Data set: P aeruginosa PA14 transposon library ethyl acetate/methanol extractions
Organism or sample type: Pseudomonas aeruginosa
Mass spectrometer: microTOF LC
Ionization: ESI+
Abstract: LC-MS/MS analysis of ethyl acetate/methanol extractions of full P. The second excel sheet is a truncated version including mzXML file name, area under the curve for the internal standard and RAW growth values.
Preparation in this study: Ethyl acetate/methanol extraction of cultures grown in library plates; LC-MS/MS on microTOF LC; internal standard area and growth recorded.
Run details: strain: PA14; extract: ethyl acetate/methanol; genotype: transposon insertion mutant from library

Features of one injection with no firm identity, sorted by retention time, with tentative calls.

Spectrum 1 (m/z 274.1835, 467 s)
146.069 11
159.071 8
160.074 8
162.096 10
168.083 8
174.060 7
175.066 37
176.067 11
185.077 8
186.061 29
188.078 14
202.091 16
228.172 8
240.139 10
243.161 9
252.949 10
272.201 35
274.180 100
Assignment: The ion is C17H24NO2+. A better scan would help confirm this. Much of the strong signal is not assigned to this ion.

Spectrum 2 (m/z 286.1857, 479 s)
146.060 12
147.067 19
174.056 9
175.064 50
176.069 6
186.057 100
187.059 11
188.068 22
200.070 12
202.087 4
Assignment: Reads as calcium adduct ion (CaC15H29NNa+).

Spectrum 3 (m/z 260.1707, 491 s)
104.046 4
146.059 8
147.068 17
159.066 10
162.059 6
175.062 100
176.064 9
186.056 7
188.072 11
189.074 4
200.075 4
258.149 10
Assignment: Reads as calcium adduct ion (CaC15H26N+). A better scan would help confirm this.

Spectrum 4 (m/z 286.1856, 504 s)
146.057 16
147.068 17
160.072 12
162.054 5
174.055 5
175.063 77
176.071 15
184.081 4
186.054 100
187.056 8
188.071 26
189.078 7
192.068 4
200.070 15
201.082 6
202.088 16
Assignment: Reads as calcium adduct ion (CaC15H29NNa+).

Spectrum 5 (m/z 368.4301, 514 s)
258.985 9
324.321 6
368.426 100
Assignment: Tentative composition C25H54N+. A better scan would help confirm this.
